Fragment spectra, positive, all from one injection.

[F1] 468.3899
(89.060,100%)
(107.070,9%) = C4H11O3+
(133.086,76%)
(177.112,11%)
(195.123,5%) = C8H19O5+
(239.149,5%) = C10H23O6+
(283.175,10%) = C12H27O7+ (C12H27N lost)
-> C24H54NO7+; most likely C24H50O7 as [M+NH4]+. No structure assigned. Observed at 19.1 min.
Structure candidates for C24H50O7 [M+NH4]+, most likely first: Hexaethylene glycol monododecyl ether, CCCCCCCCCCCCOCCOCCOCCOCCOCCOCCO (0.38); CCCCCCCCCCC(C)OCCOCCOCCOCCOCCOCCO (in silico) (0.05); none of these (0.57)

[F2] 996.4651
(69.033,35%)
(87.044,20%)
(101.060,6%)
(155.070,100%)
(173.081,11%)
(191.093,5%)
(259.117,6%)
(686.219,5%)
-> Fragments with one fitting formula: 155.070 C8H11O3+, 87.044 C4H7O2+, 69.033 C4H5O+. No formula scored well. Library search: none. Observed at 19.0 min.

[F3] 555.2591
(69.070,16%) = C5H9+
(149.024,100%) = C8H5O3+
(150.027,7%)
(167.034,7%) = C8H7O4+
(199.076,12%) = C13H11O2+
(217.086,55%) = C13H13O3+
(218.090,7%)
(235.097,13%) = C13H15O4+
(253.108,34%) = C13H17O5+
(254.111,5%)
(383.113,10%) = C21H19O7+ (C10H20O2 lost)
(401.124,12%) = C21H21O8+ (C10H18O lost)
-> Tentative composition C31H39O9+. This ion alone may not settle the call. Observed at 18.8 min.

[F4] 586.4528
(57.070,33%) = C4H9+
(59.049,23%) = C3H7O+
(71.085,100%) = C5H11+
(83.085,5%) = C6H11+
(89.060,45%) = C4H9O2+
(97.101,6%) = C7H13+
(113.132,6%) = C8H17+
(117.091,17%) = C6H13O2+
(133.086,29%) = C6H13O3+
(177.113,7%) = C8H17O4+
-> [M+NH4]+ of C29H60O10; a weak lead is CCCCCCCCCCCOCCOCCOCCOCCOCCOCCOCCOCCOCCO or something close to it. Observed at 18.9 min.

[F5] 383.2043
(50.996,3%)
(54.941,3%)
(76.011,3%)
(81.070,7%) = C6H9+
(95.085,6%) = C7H11+
(109.101,6%) = C8H13+
(123.081,6%) = C8H11O+
(131.086,4%) = C10H11+
(133.101,4%) = C10H13+
(145.101,7%) = C11H13+
(149.024,5%) = C8H5O3+
(149.096,5%) = C10H13O+
(159.118,4%) = C12H15+
(160.122,4%)
(197.133,4%) = C15H17+ (C3H15NaO7 lost)
(203.770,3%)
(207.063,5%) = C9H12NaO4+ (C9H20O3 lost)
(207.241,3%)
(209.134,3%)
(225.072,3%)
(256.790,3%)
(267.120,17%) = C12H20NaO5+ (C6H12O2 lost)
(281.134,12%)
(327.141,40%) = C14H24NaO7+ (C4H8 lost)
(351.236,5%)
(365.214,5%)
(378.121,3%)
(383.204,100%) = precursor
-> Tentatively Tributyl citrate, CCCCOC(=O)CC(O)(CC(=O)OCCCC)C(=O)OCCCC (C18H32O7, [M+Na]+). Observed at 19.3 min.
Structure candidates for C18H32O7 [M+Na]+, most likely first: Tributyl citrate, CCCCOC(=O)CC(O)(CC(=O)OCCCC)C(=O)OCCCC (0.58); none of these (0.42)

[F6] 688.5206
(87.044,7%) = C4H7O2+
(89.060,100%) = C4H9O2+
(104.107,6%)
(107.071,10%) = C4H11O3+
(133.086,65%) = C6H13O3+
(177.113,8%) = C8H17O4+
-> C34H74NO12+; most likely C34H70O12 as [M+NH4]+. No structure assigned. Observed at 19.0 min.
Structure candidates for C34H70O12 [M+NH4]+, most likely first: CCCCCCCCCCCCOCCOCCOCCOCCOCCOCCOCCOCCOCCOCCOCCO (0.36); CCCCCCCCCCC(C)OCCOCCOCCOCCOCCOCCOCCOCCOCCOCCOCCO (in silico) (0.04); none of these (0.60)

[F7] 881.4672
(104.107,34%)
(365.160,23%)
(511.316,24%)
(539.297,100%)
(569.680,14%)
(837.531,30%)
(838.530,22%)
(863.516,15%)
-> Tentative composition C47H70NaO14+. A better scan would help confirm this. Observed at 18.7 min.

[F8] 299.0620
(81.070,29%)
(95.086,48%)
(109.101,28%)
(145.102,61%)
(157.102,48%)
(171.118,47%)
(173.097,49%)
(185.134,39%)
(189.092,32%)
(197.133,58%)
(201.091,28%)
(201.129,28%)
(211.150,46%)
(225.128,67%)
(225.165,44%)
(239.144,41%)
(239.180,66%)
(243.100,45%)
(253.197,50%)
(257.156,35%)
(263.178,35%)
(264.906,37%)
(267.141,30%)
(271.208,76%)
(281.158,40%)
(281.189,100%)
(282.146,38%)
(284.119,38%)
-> Fragments with one fitting formula: 81.070 C6H9+. No formula scored well. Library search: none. Observed at 19.2 min.

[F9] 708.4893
(57.070,20%) = C4H9+
(87.044,19%) = C4H7O2+
(89.060,100%) = C4H9O2+
(104.107,11%)
(107.070,13%) = C4H11O3+
(109.874,8%)
(121.065,38%) = C8H9O+
(121.101,6%) = C9H13+
(121.868,6%)
(131.070,6%) = C6H11O3+
(133.086,52%) = C6H13O3+
(147.081,23%) = C10H11O+
(149.096,12%) = C10H13O+
(160.191,6%)
(165.090,18%) = C10H13O2+
(167.832,5%)
(177.112,9%) = C8H17O4+
(177.127,8%) = C12H17O+
(184.073,28%) = C9H12O4+•
(191.106,5%)
(233.191,91%) = C16H25O+
(236.148,8%)
(277.217,63%) = C18H29O2+
(448.087,8%)
(489.016,6%)
(489.428,6%)
(606.726,6%)
(658.637,5%)
-> Tentatively Octoxynol-11, CC(C)(C)CC(C)(C)c1ccc(OCCOCCOCCOCCOCCOCCOCCOCCOCCOCCOCCO)cc1 (C36H66O12, [M+NH4]+). Observed at 18.7 min.
Structure candidates for C36H66O12 [M+NH4]+, most likely first: Octoxynol-11, CC(C)(C)CC(C)(C)c1ccc(OCCOCCOCCOCCOCCOCCOCCOCCOCCOCCOCCO)cc1 (0.53); CCCCCCCCc1ccc(OCCOCCOCCOCCOCCOCCOCCOCCOCCOCCOCCO)cc1 (0.08); none of these (0.39)

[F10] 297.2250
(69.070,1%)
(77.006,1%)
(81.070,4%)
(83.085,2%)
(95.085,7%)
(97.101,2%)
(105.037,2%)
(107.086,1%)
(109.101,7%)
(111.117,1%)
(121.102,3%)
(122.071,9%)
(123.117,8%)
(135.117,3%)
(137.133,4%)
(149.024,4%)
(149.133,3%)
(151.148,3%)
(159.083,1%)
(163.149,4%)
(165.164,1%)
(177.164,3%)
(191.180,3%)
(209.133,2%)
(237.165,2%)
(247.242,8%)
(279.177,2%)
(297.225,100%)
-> Fragments with one fitting formula: 165.164 C12H21+, 151.148 C11H19+, 149.133 C11H17+, 137.133 C10H17+, 135.117 C10H15+, 123.117 C9H15+, 121.102 C9H13+, 111.117 C8H15+, 109.101 C8H13+, 107.086 C8H11+, 97.101 C7H13+, 95.085 C7H11+, 83.085 C6H11+, 81.070 C6H9+, 69.070 C5H9+. No formula scored well. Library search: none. Observed at 19.3 min.

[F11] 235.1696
(57.070,2%) = C4H9+ (C11H14O2 lost)
(149.024,1%)
(179.107,20%) = C11H15O2+ (C4H8 lost)
(235.170,100%) = precursor
-> C15H23O2+; most likely C15H22O2 as [M+H]+. No structure assigned. Observed at 18.7 min.
Structure candidates for C15H22O2 [M+H]+, most likely first: butyl 4-tert-butylbenzoate, CCCCOC(=O)c1ccc(C(C)(C)C)cc1 (0.26); butan-2-yl 4-tert-butylbenzoate, CCC(C)OC(=O)c1ccc(C(C)(C)C)cc1 (0.08); none of these (0.66)

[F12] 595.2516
(57.070,5%) = C4H9+
(69.070,8%) = C5H9+
(83.086,5%) = C6H11+
(92.946,5%)
(94.055,5%)
(94.079,6%)
(109.101,6%) = C8H13+
(130.888,5%)
(135.878,6%)
(143.070,24%) = C7H11O3+
(161.081,7%) = C7H13O4+
(184.074,23%) = C9H12O4+•
(206.917,5%)
(217.087,6%)
(253.110,18%)
(265.708,5%)
(287.042,5%)
(312.932,6%)
(313.279,11%)
(321.170,53%) = C18H25O5+
(391.049,5%)
(455.350,10%)
(493.229,6%)
(509.119,12%)
(509.194,100%)
(510.198,32%)
(525.375,6%)
(527.345,7%)
-> Tentative composition C31H40NaO10+. This ion alone may not settle the call. Observed at 18.8 min.

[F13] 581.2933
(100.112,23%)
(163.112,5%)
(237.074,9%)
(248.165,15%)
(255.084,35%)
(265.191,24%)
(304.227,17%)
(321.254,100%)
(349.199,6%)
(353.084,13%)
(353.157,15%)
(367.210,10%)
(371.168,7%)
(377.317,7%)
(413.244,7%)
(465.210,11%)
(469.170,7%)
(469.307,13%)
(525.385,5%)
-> Composition C28H46NaO11+; not identified further. A better scan would help confirm this. Observed at 19.3 min.

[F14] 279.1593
(149.024,100%) = C8H5O3+ (C8H18O lost)
-> [M+H]+ of C16H22O4; a weak lead is Dibutyl phthalate, CCCCOC(=O)c1ccccc1C(=O)OCCCC or something close to it. Observed at 19.2 min.
Structure candidates for C16H22O4 [M+H]+, most likely first: Dibutyl phthalate, CCCCOC(=O)c1ccccc1C(=O)OCCCC (0.50); Diisobutyl phthalate, CC(C)COC(=O)c1ccccc1C(=O)OCC(C)C (0.17); none of these (0.33)

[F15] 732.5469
(87.044,10%) = C4H7O2+
(89.060,100%) = C4H9O2+
(104.107,6%)
(107.070,9%) = C4H11O3+
(133.086,63%) = C6H13O3+
(177.112,8%) = C8H17O4+
(184.073,13%) = C9H12O4+•
-> [M+NH4]+ of C36H74O13; a weak lead is CCCCCCCCCCCCOCCOCCOCCOCCOCCOCCOCCOCCOCCOCCOCCOCCO or something close to it. Observed at 19.0 min.
Structure candidates for C36H74O13 [M+NH4]+, most likely first: CCCCCCCCCCCCOCCOCCOCCOCCOCCOCCOCCOCCOCCOCCOCCOCCO (0.59); CCCCCCCCCCCCC(O)COCCOCCOCCOCCOCCOCCOCCOCCOCCOCCOCCO (0.03); none of these (0.38)

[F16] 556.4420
(87.044,5%) = C4H7O2+
(89.060,100%) = C4H9O2+
(90.063,5%)
(107.070,9%) = C4H11O3+
(133.086,75%) = C6H13O3+
(134.089,5%)
(177.112,11%) = C8H17O4+
-> Likely Octaethylene glycol monododecyl ether, CCCCCCCCCCCCOCCOCCOCCOCCOCCOCCOCCOCCO or a close isomer (C28H58O9, [M+NH4]+). Observed at 19.1 min.
Structure candidates for C28H58O9 [M+NH4]+, most likely first: Octaethylene glycol monododecyl ether, CCCCCCCCCCCCOCCOCCOCCOCCOCCOCCOCCOCCO (0.71); none of these (0.29)

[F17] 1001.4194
(195.063,37%) = C8H12NaO4+
(209.079,11%) = C9H14NaO4+
(213.073,9%) = C8H14NaO5+
(281.100,100%) = C12H18NaO6+
(282.103,15%)
(295.116,32%) = C13H20NaO6+
(296.119,6%)
(299.110,18%) = C12H20NaO7+
(367.137,75%) = C16H24NaO8+
(368.140,16%)
(381.152,28%) = C17H26NaO8+
(382.156,6%)
(385.147,15%) = C16H26NaO9+
(453.174,25%) = C20H30NaO10+
(454.176,8%)
(467.189,15%) = C21H32NaO10+
(471.184,8%) = C20H32NaO11+
(539.210,9%)
(553.225,6%) = C25H38NaO12+
(557.222,4%)
-> Tentative composition C45H70NaO23+. Observed at 19.0 min.

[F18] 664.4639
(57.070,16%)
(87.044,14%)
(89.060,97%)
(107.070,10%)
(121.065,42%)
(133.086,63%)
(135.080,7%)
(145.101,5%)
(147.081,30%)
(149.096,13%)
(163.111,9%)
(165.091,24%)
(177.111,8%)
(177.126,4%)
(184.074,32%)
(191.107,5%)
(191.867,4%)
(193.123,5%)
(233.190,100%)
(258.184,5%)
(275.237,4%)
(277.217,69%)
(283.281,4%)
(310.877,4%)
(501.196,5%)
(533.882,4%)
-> Fragments with one fitting formula: 165.091 C10H13O2+, 149.096 C10H13O+, 135.080 C9H11O+, 133.086 C6H13O3+, 121.065 C8H9O+, 107.070 C4H11O3+, 89.060 C4H9O2+, 87.044 C4H7O2+, 57.070 C4H9+. Often a marker: 133.086 (polyethylene glycol unit), 89.060 (polyethylene glycol unit); isomers are possible. No formula scored well. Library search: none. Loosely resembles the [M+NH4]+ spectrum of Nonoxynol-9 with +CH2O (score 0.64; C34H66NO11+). Observed at 18.7 min.

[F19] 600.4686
(87.044,6%) = C4H7O2+
(89.060,100%) = C4H9O2+
(107.070,9%) = C4H11O3+
(133.086,76%) = C6H13O3+
(177.112,10%) = C8H17O4+
-> Likely Polidocanol, CCCCCCCCCCCCOCCOCCOCCOCCOCCOCCOCCOCCOCCO or a close isomer (C30H62O10, [M+NH4]+). Observed at 19.1 min.
Structure candidates for C30H62O10 [M+NH4]+, most likely first: Polidocanol, CCCCCCCCCCCCOCCOCCOCCOCCOCCOCCOCCOCCOCCO (0.84); none of these (0.16)

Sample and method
Source given for the study: environmental samples
Mass spectrometer: Q Exactive
Preparation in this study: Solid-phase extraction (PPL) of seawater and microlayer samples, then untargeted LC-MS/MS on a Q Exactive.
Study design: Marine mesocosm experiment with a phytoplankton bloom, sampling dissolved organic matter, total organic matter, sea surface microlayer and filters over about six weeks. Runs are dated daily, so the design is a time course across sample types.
Setting: seaspray mesocosm
Material: total organic matter
Extract: solid-phase extraction (PPL)
Data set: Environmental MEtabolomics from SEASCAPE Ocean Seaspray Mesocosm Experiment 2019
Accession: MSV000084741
